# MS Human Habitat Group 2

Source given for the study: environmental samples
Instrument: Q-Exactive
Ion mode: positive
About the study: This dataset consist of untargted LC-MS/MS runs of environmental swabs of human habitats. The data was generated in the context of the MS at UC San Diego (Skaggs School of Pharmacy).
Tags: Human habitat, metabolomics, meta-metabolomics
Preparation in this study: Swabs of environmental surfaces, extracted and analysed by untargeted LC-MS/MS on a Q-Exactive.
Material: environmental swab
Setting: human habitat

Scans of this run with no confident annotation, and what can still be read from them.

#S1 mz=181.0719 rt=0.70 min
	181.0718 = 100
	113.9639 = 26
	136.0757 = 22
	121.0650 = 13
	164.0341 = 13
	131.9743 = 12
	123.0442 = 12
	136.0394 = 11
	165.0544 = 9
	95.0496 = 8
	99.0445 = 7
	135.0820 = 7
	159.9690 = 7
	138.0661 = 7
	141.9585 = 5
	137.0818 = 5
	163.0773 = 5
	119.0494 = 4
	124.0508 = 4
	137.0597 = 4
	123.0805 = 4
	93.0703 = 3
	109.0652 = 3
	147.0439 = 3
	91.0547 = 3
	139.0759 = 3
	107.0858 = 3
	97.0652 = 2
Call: Best ion formula, uncertain: C7H9N4O2+.

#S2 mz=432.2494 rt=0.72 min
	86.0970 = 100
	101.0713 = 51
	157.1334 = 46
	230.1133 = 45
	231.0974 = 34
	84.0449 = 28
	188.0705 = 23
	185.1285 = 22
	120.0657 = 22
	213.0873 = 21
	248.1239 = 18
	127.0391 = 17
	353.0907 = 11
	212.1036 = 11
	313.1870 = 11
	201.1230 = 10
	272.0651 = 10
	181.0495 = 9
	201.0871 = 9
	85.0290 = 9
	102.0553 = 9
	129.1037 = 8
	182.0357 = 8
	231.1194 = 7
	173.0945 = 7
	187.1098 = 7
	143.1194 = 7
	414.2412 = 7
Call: Candidate ion formulas, none certain: C23H34N3O5+, score 0.55. Top candidate: [M+H]+ of C23H33N3O5. Assuming C23H34N3O5+: peaks explained: 414.2412 C23H32N3O4+, 248.1239 C9H18N3O5+, 231.0974 C9H15N2O5+, 230.1133 C9H16N3O4+, 213.0873 C9H13N2O4+, 212.1036 C9H14N3O3+, 201.1230 C9H17N2O3+, 201.0871 C8H13N2O4+, 188.0705 C11H10NO2+, 185.1285 C9H17N2O2+, 181.0495 C9H9O4+, 157.1334 C8H17N2O+, 127.0391 C6H7O3+, 120.0657 C4H10NO3+, 102.0553 C4H8NO2+, 101.0713 C4H9N2O+, 86.0970 C5H12N+, 85.0290 C4H5O2+, 84.0449 C4H6NO+.

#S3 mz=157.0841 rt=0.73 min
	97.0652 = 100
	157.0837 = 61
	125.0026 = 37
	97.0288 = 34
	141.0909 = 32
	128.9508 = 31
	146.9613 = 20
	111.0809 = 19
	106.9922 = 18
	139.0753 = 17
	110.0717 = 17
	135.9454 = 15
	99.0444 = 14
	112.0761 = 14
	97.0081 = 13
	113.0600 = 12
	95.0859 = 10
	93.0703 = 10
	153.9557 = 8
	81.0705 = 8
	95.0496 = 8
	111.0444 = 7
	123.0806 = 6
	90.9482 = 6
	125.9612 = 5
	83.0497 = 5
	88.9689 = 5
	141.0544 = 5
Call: Best ion formula, uncertain: C6H14NaO3+. The call may need more than this one scan. Some main peaks are unassigned, so the spectrum may be mixed.

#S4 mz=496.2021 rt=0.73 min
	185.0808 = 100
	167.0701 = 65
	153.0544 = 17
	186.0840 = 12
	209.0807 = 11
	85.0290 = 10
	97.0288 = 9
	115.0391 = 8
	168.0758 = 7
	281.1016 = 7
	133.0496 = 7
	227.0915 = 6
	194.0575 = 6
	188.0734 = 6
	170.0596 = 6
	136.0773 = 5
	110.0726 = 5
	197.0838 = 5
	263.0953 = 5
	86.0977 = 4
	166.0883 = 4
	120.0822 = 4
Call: [M+NH4]+ of C20H30O13; probably COc1cc(OC2OC(COC3OCC(O)C(O)C3O)C(O)C(O)C2O)cc(OC)c1OC or a near isomer. (p = 0.71).
Annotated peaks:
85.0290 C4H5O2+
97.0288 C5H5O2+
115.0391 C5H7O3+
133.0496 C5H9O4+
153.0544 C8H9O3+
167.0701 C9H11O3+
170.0596 C11H8NO+
185.0808 C9H13O4+
209.0807 C11H13O4+
227.0915 C11H15O5+

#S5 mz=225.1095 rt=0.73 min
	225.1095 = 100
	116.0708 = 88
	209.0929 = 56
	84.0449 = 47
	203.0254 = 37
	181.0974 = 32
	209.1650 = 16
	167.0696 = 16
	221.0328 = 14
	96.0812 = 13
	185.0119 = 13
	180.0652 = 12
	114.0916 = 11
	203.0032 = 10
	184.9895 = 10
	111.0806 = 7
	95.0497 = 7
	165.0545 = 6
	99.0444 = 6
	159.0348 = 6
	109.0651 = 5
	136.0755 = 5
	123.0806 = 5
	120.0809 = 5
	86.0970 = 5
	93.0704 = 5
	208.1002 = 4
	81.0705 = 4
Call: Best ion formula, uncertain: C10H18NaO4+. A better scan would help confirm this. Some main peaks are unassigned, so the spectrum may be mixed.

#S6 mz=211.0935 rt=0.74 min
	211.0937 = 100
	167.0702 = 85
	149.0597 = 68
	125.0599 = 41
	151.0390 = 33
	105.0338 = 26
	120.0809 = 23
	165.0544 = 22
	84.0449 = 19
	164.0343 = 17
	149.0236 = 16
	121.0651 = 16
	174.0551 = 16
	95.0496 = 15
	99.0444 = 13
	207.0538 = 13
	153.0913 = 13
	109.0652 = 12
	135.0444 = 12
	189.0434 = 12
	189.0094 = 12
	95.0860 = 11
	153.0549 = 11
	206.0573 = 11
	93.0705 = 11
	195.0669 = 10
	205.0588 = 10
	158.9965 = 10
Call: By mass alone: 153.0549 C8H9O3+, 99.0444 C5H7O2+, 95.0860 C7H11+.

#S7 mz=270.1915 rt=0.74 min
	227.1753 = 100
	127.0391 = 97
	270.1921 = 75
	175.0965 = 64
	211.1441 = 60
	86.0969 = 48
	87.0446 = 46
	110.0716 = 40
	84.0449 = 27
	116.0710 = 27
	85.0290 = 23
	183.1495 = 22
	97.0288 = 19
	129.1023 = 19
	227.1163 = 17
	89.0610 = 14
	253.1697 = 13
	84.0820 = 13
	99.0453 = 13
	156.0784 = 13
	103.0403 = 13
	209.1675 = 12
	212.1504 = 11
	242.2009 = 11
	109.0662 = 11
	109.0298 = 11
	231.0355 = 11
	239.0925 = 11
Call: Best ion formula, uncertain: C11H28NO6+. A better scan would help confirm this.

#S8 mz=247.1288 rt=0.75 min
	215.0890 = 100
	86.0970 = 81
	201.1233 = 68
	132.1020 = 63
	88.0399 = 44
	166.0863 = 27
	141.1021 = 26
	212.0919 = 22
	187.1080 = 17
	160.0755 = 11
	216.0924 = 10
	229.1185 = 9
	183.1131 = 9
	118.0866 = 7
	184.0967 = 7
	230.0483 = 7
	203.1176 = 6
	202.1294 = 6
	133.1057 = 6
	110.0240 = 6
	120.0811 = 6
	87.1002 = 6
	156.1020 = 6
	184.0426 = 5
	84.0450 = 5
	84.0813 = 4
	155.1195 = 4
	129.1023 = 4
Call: Ion formula C10H19N2O5+; adduct and structure open. (p = 1.00).
Annotated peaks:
84.0450 C4H6NO+
84.0813 C5H10N+
86.0970 C5H12N+
88.0399 C3H6NO2+
110.0240 C5H4NO2+
118.0866 C5H12NO2+
120.0811 C8H10N+
129.1023 C6H13N2O+
132.1020 C6H14NO2+
141.1021 C7H13N2O+
156.1020 C8H14NO2+ (loss of C2H5NO3)
166.0863 C9H12NO2+ (loss of CH7NO3)
183.1131 C9H15N2O2+ (loss of CH2O2 + H2O)
184.0967 C9H14NO3+ (loss of CH5NO2)
187.1080 C8H15N2O3+ (loss of C2H4O2)
201.1233 C9H17N2O3+ (loss of CH2O2)
212.0919 C10H14NO4+ (loss of H2O + NH3)
229.1185 C10H17N2O4+ (loss of H2O)
